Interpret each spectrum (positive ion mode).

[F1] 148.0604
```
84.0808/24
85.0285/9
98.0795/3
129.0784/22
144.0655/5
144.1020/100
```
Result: Best ion formula, uncertain: C5H10NO4+. Much of the strong signal is not assigned to this ion.

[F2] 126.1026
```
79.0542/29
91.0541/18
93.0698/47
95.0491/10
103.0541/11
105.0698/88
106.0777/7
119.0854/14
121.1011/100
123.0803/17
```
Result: Best ion formula, uncertain: C6H12N3+. Much of the strong signal is not assigned to this ion.

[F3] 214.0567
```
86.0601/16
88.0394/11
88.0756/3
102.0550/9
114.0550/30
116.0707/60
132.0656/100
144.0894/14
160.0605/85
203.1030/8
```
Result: Unassigned.

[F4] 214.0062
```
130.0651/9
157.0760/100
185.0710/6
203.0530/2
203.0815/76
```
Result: No annotation.

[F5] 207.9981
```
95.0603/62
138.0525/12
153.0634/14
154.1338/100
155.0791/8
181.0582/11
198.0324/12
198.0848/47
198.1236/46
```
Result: No annotation.

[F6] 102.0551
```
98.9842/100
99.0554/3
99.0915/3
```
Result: Best ion formula, uncertain: C4H8NO2+. Much of the strong signal is not assigned to this ion.

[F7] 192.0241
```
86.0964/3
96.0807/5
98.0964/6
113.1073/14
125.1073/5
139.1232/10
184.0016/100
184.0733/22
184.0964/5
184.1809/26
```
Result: No confident match or formula.

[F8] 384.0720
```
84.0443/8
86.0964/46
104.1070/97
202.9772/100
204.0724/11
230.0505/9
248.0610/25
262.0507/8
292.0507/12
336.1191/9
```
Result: Tentative formulas, best first: C11H20N3O8P2+ (79% of fragment height); C16H14F3N3O3P+ (81% of fragment height). Fragments with one fitting formula: 104.1070 C5H14NO+, 86.0964 C5H12N+, 84.0443 C4H6NO+.

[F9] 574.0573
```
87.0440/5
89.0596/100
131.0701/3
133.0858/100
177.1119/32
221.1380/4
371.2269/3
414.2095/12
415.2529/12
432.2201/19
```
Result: Fragments with one fitting formula: 89.0596 C4H9O2+, 87.0440 C4H7O2+.

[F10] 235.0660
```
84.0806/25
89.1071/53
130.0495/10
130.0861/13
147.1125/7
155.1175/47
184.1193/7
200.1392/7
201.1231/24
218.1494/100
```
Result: Unknown.

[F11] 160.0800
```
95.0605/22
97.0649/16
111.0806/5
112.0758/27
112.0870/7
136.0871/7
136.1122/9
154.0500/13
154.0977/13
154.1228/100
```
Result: Mass differences fit CH4S to 112.0758. Fragments with one fitting formula: 112.0758 C6H10NO+, 111.0806 C7H11O+, 97.0649 C6H9O+.

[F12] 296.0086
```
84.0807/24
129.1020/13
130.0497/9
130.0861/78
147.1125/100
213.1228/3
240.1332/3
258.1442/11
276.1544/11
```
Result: Fragments with one fitting formula: 130.0497 C5H8NO3+, 84.0807 C5H10N+.

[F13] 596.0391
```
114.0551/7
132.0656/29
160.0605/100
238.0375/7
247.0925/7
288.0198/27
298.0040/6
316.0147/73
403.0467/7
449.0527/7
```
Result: Fragments with one fitting formula: 132.0656 C5H10NO3+, 114.0551 C5H8NO2+.

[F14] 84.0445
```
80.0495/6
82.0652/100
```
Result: Best ion formula, uncertain: C4H6NO+. This ion alone may not settle the call. Much of the strong signal is not assigned to this ion.

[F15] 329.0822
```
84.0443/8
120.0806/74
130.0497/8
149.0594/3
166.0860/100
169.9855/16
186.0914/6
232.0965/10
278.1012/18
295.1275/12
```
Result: Fragments with one fitting formula: 120.0806 C8H10N+, 84.0443 C4H6NO+.
